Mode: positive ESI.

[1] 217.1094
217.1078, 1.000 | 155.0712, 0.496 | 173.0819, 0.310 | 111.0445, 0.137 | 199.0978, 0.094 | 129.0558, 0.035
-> Neutral losses: H2O to 199.0978. Small ions: 173.0819 C8H13O4+, 155.0712 C8H11O3+, 111.0445 C6H7O2+. Observed at 3.9 min.

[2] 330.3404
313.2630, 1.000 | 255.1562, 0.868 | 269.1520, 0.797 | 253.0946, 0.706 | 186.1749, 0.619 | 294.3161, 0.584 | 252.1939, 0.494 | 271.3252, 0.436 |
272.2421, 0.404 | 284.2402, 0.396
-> No annotation. Observed at 3.9 min.

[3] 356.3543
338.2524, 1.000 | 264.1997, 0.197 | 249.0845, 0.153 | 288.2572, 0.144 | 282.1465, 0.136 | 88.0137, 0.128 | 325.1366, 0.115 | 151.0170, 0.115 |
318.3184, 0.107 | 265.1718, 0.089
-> Ion formula probably C22H46NO2+. This scan alone may not settle the call. Much of the strong signal is not assigned to this ion. Observed at 4.0 min.

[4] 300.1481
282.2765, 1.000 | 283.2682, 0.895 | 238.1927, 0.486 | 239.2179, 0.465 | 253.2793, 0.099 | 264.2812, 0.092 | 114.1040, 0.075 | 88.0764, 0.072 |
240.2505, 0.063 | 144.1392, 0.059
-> Small ions: 144.1392 C8H18NO+, 88.0764 C4H10NO+. Observed at 4.0 min.

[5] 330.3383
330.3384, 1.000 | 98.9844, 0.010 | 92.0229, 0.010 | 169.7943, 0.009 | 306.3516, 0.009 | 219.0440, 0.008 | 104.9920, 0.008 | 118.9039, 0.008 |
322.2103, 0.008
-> Ion formula probably C20H44NO2+. Observed at 4.1 min.

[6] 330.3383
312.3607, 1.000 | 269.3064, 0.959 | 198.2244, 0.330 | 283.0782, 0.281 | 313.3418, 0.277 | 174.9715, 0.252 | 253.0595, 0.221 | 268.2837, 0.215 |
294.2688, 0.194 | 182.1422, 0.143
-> Ion formula probably C20H44NO2+. This scan alone may not settle the call. Much of the strong signal is not assigned to this ion. Observed at 4.1 min.

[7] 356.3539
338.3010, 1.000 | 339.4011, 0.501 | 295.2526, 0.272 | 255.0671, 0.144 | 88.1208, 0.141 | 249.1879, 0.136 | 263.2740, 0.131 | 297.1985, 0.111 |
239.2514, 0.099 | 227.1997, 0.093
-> Ion formula probably C22H46NO2+. Much of the strong signal is not assigned to this ion. Observed at 4.2 min.

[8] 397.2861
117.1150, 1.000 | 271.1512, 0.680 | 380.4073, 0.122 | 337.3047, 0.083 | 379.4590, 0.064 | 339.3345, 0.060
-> Ion formula probably C25H37N2O2+. This scan alone may not settle the call. Estimated probability 0.68. Observed at 4.2 min.

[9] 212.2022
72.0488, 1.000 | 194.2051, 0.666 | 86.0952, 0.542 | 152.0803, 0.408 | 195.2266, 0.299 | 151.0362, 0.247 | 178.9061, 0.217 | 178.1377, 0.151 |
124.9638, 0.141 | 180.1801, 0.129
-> Ion formula probably C13H26NO+. This scan alone may not settle the call. Much of the strong signal is not assigned to this ion. Observed at 4.3 min.

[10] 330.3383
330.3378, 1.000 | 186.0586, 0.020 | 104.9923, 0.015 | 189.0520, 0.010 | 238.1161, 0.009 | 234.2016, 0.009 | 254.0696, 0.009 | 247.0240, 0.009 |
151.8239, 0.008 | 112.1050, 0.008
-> Ion formula probably C20H44NO2+. Observed at 4.3 min.

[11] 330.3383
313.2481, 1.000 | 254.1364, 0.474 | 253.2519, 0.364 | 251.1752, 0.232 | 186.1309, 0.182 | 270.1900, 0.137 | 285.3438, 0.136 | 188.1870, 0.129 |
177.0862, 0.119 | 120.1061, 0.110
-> Ion formula probably C20H44NO2+. Much of the strong signal is not assigned to this ion. Observed at 4.3 min.

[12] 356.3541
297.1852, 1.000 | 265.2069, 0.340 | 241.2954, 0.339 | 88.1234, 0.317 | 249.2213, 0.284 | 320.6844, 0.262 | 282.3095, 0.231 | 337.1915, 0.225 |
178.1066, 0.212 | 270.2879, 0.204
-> Ion formula probably C22H46NO2+. Much of the strong signal is not assigned to this ion. Observed at 4.5 min.

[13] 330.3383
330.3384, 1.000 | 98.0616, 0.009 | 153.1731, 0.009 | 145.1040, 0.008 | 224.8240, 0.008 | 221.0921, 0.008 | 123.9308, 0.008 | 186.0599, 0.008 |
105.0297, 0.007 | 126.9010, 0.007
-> Ion formula probably C20H44NO2+. Observed at 4.6 min.

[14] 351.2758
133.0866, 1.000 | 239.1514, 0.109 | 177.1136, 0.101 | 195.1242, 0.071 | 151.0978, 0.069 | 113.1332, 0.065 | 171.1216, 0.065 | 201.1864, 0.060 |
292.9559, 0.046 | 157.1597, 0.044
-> [M+H]+ of C18H38O6; best candidate, uncertain: 3,6,9,12,15-Pentaoxatricosan-1-ol, CCCCCCCCOCCOCCOCCOCCOCCO. Estimated probability 0.69. Observed at 4.8 min.
Ranked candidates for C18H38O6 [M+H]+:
69% 3,6,9,12,15-Pentaoxatricosan-1-ol, CCCCCCCCOCCOCCOCCOCCOCCO
31% not listed
Peak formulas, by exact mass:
113.1332: C8H17+
133.0866: C6H13O3+
151.0978: C6H15O4+
157.1597: C10H21O+ (loss of C8H18O5)
177.1136: C8H17O4+ (loss of C10H22O2)
195.1242: C8H19O5+ (loss of C10H20O)
201.1864: C12H25O2+ (loss of C6H14O4)

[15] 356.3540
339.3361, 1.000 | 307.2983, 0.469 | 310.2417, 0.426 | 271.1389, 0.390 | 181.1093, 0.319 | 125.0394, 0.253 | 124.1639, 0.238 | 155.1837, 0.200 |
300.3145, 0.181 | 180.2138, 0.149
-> Ion formula probably C22H46NO2+. Much of the strong signal is not assigned to this ion. Observed at 4.9 min.

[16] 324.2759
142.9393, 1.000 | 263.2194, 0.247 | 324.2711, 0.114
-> Ion formula probably C16H38NO5+. This ion alone may not settle the call. Much of the strong signal is not assigned to this ion. Observed at 4.9 min.

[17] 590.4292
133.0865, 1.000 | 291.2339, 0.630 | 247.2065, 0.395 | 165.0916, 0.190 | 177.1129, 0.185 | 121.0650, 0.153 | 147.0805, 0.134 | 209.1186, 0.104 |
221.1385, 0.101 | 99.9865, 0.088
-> Tentatively CCCCCCCCCc1ccc(OCCOCCOCCOCCOCCOCCOCCOCCO)cc1 or a related isomer (C31H56O9, [M+NH4]+). Estimated probability 0.52. Observed at 5.3 min.
Ranked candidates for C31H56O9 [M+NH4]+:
29% CCCCCCCCCc1ccc(OCCOCCOCCOCCOCCOCCOCCOCCO)cc1
4% CCC(C)CCC(CC)c1ccc(OCCOCCOCCOCCOCCOCCOCCOCCO)cc1
4% CCCCCCC(C)(C)c1ccc(OCCOCCOCCOCCOCCOCCOCCOCCO)cc1
3% CCCCC(CCCC)c1ccc(OCCOCCOCCOCCOCCOCCOCCOCCO)cc1
60% not listed
Peak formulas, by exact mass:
121.0650: C8H9O+
147.0805: C10H11O+
165.0916: C10H13O2+
209.1186: C12H17O3+
247.2065: C17H27O+
291.2339: C19H31O2+

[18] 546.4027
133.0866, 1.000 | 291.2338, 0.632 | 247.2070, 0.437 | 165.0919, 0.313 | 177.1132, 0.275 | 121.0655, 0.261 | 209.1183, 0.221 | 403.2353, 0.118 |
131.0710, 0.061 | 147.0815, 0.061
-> Tentatively CCCCCCCCCc1ccc(OCCOCCOCCOCCOCCOCCOCCO)cc1 or a related isomer (C29H52O8, [M+NH4]+). Estimated probability 0.51. Observed at 5.3 min.
Ranked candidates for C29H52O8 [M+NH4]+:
21% CCCCCCCCCc1ccc(OCCOCCOCCOCCOCCOCCOCCO)cc1
17% CCCCCCC(C)(C)c1ccc(OCCOCCOCCOCCOCCOCCOCCO)cc1
62% not listed
Peak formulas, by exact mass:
121.0655: C8H9O+
131.0710: C6H11O3+
147.0815: C10H11O+
165.0919: C10H13O2+
209.1183: C12H17O3+
247.2070: C17H27O+
291.2338: C19H31O2+
403.2353: C20H35O8+ (loss of C9H21N)

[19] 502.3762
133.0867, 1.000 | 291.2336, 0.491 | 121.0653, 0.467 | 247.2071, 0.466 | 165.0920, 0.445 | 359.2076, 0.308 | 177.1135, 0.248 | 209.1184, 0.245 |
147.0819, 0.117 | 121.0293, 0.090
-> Tentatively CCCCCCCCCc1ccc(OCCOCCOCCOCCOCCOCCO)cc1 or a related isomer (C27H48O7, [M+NH4]+). Estimated probability 0.51. Observed at 5.4 min.
Ranked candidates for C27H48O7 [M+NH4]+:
37% CCCCCCCCCc1ccc(OCCOCCOCCOCCOCCOCCO)cc1
29% CCCCCCC(C)(C)c1ccc(OCCOCCOCCOCCOCCOCCO)cc1
4% CCC(C)CCC(CC)c1ccc(OCCOCCOCCOCCOCCOCCO)cc1
30% not listed
Peak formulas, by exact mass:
121.0293: C7H5O2+
121.0653: C8H9O+
147.0819: C10H11O+
165.0920: C10H13O2+
209.1184: C12H17O3+
247.2071: C17H27O+
359.2076: C18H31O7+ (loss of C9H21N)

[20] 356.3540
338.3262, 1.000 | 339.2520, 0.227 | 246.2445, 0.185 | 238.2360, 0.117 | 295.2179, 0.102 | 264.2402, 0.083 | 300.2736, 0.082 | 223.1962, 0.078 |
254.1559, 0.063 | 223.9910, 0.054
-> Ion formula probably C22H46NO2+. Much of the strong signal is not assigned to this ion. Observed at 5.4 min.

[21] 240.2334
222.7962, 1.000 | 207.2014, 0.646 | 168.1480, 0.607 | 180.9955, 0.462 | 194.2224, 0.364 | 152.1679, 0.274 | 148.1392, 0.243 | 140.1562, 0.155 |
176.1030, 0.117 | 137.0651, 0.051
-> Ion formula probably C15H30NO+. This scan alone may not settle the call. Much of the strong signal is not assigned to this ion. Observed at 5.6 min.

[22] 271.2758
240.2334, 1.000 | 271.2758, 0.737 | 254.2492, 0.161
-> Tentatively N-[3-(methylamino)propyl]dodecanamide, CCCCCCCCCCCC(=O)NCCCNC or a related isomer (C16H34N2O, [M+H]+). Estimated probability 0.67. Observed at 5.7 min.
Ranked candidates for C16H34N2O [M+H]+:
67% N-[3-(methylamino)propyl]dodecanamide, CCCCCCCCCCCC(=O)NCCCNC
33% not listed
Peak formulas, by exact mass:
240.2334: C15H30NO+ (loss of CH5N)
254.2492: C16H32NO+ (loss of NH3)
271.2758: C16H35N2O+ (precursor)

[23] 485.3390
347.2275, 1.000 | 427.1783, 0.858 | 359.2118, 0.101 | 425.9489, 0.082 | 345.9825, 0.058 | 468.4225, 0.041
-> Ion formula probably C29H45N2O4+. This scan alone may not settle the call. Much of the strong signal is not assigned to this ion. Observed at 6.0 min.

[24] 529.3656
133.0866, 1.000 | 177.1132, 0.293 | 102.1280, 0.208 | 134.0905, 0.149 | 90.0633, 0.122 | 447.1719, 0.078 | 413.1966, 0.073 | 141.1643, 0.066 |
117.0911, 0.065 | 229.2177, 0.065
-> Ranked ion formulas (unconfirmed): C31H49N2O5+, score 0.38. Small ions: 141.1643 C10H21+, 133.0866 C6H13O3+, 117.0911 C6H13O2+, 102.1280 C6H16N+. Observed at 6.0 min.

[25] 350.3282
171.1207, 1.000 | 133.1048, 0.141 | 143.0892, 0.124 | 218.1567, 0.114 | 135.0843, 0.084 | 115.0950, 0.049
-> Ion formula probably C19H44NO4+. This ion alone may not settle the call. Much of the strong signal is not assigned to this ion. Observed at 6.1 min.

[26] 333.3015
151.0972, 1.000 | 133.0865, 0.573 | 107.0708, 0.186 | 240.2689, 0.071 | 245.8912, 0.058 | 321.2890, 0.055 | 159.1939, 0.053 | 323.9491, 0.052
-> Tentatively 2-[2-(2-tridecoxyethoxy)ethoxy]ethanol, CCCCCCCCCCCCCOCCOCCOCCO or a related isomer (C19H40O4, [M+H]+). Estimated probability 0.51. Observed at 6.2 min.
Ranked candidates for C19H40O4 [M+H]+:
34% 2-[2-(2-tridecoxyethoxy)ethoxy]ethanol, CCCCCCCCCCCCCOCCOCCOCCO
8% 2-[2-[2-(11-methyldodecoxy)ethoxy]ethoxy]ethanol, CC(C)CCCCCCCCCCOCCOCCOCCO
58% not listed
Peak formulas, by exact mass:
107.0708: C4H11O3+
151.0972: C6H15O4+ (loss of C13H26)

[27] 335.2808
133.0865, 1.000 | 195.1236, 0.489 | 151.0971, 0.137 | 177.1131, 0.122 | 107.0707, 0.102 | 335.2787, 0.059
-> Tentatively 2-[2-[2-(2-decoxyethoxy)ethoxy]ethoxy]ethanol, CCCCCCCCCCOCCOCCOCCOCCO or a related isomer (C18H38O5, [M+H]+). Estimated probability 0.63. Observed at 6.5 min.
Ranked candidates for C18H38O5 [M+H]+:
63% 2-[2-[2-(2-decoxyethoxy)ethoxy]ethoxy]ethanol, CCCCCCCCCCOCCOCCOCCOCCO
5% 2-[2-[2-[2-(8-methylnonoxy)ethoxy]ethoxy]ethoxy]ethanol, CC(C)CCCCCCCOCCOCCOCCOCCO
32% not listed
Peak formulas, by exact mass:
107.0707: C4H11O3+
151.0971: C6H15O4+ (loss of C12H24O)
195.1236: C8H19O5+ (loss of C10H20)
335.2787: C18H39O5+ (precursor)

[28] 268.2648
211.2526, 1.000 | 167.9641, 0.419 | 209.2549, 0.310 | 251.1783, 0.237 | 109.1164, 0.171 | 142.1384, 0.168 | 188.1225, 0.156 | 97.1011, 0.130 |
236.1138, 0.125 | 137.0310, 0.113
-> Ion formula probably C17H34NO+. This scan alone may not settle the call. Much of the strong signal is not assigned to this ion. Observed at 6.5 min.

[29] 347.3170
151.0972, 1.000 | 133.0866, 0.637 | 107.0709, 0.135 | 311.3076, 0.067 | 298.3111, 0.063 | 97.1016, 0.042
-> Tentatively 2-[2-(2-tetradecoxyethoxy)ethoxy]ethanol, CCCCCCCCCCCCCCOCCOCCOCCO or a related isomer (C20H42O4, [M+H]+). Class: Organooxygen compounds. Estimated probability 0.52. Observed at 6.7 min.
Ranked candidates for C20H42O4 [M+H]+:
41% 2-[2-(2-tetradecoxyethoxy)ethoxy]ethanol, CCCCCCCCCCCCCCOCCOCCOCCO
59% not listed
Peak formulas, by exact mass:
97.1016: C7H13+
107.0709: C4H11O3+
151.0972: C6H15O4+ (loss of C14H28)

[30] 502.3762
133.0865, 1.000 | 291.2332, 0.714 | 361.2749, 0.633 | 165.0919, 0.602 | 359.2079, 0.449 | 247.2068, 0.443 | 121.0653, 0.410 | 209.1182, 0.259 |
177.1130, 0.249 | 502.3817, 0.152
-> Tentatively CCCCCCCCCc1ccc(OCCOCCOCCOCCOCCOCCO)cc1 or a related isomer (C27H48O7, [M+NH4]+). Estimated probability 0.51. Observed at 6.9 min.
Ranked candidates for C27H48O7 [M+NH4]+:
21% CCCCCCCCCc1ccc(OCCOCCOCCOCCOCCOCCO)cc1
9% CCCCCCC(C)(C)c1ccc(OCCOCCOCCOCCOCCOCCO)cc1
70% not listed
Peak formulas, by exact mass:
121.0653: C8H9O+
165.0919: C10H13O2+
209.1182: C12H17O3+
247.2068: C17H27O+
359.2079: C18H31O7+ (loss of C9H21N)
502.3817: C27H52NO7+ (precursor)

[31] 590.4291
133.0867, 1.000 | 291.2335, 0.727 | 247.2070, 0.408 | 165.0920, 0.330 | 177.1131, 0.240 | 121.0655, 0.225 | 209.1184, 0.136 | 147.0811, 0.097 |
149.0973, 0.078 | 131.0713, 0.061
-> Tentatively CCCCCCCCCc1ccc(OCCOCCOCCOCCOCCOCCOCCOCCO)cc1 or a related isomer (C31H56O9, [M+NH4]+). Estimated probability 0.52. Observed at 6.9 min.
Ranked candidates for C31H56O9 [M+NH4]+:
32% CCCCCCCCCc1ccc(OCCOCCOCCOCCOCCOCCOCCOCCO)cc1
6% CCCCCCC(C)(C)c1ccc(OCCOCCOCCOCCOCCOCCOCCOCCO)cc1
4% CCC(C)CCC(CC)c1ccc(OCCOCCOCCOCCOCCOCCOCCOCCO)cc1
4% CCCCC(CCCC)c1ccc(OCCOCCOCCOCCOCCOCCOCCOCCO)cc1
3% CCCCCC(C)(CC)c1ccc(OCCOCCOCCOCCOCCOCCOCCOCCO)cc1
51% not listed
Peak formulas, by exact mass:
121.0655: C8H9O+
131.0713: C6H11O3+
147.0811: C10H11O+
149.0973: C10H13O+
165.0920: C10H13O2+
209.1184: C12H17O3+
247.2070: C17H27O+
291.2335: C19H31O2+

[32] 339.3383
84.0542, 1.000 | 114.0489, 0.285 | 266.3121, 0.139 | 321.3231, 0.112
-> Ion formula probably C21H43N2O+. This scan alone may not settle the call. Much of the strong signal is not assigned to this ion. Observed at 7.0 min.

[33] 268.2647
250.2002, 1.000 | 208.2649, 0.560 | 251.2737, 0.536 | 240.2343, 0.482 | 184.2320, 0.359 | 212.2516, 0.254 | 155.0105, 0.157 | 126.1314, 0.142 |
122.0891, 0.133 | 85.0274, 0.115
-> Ion formula probably C17H34NO+. This scan alone may not settle the call. Much of the strong signal is not assigned to this ion. Observed at 7.0 min.

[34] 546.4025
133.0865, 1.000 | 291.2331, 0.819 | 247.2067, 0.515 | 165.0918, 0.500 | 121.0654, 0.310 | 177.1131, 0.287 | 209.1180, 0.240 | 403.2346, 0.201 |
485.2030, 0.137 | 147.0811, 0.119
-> Tentatively CCCCCCCCCc1ccc(OCCOCCOCCOCCOCCOCCOCCO)cc1 or a related isomer (C29H52O8, [M+NH4]+). Estimated probability 0.51. Observed at 7.0 min.
Ranked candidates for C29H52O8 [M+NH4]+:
21% CCCCCCCCCc1ccc(OCCOCCOCCOCCOCCOCCOCCO)cc1
17% CCCCCCC(C)(C)c1ccc(OCCOCCOCCOCCOCCOCCOCCO)cc1
62% not listed
Peak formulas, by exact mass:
121.0654: C8H9O+
147.0811: C10H11O+
165.0918: C10H13O2+
209.1180: C12H17O3+
247.2067: C17H27O+
291.2331: C19H31O2+
403.2346: C20H35O8+ (loss of C9H21N)

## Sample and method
Source: Homo sapiens
MS platform: LTQ Orbitrap Velos
Treatment: viral protein orf10 plasmid
Material: cells
Time: 48 h
Strain: HEK293T
Project: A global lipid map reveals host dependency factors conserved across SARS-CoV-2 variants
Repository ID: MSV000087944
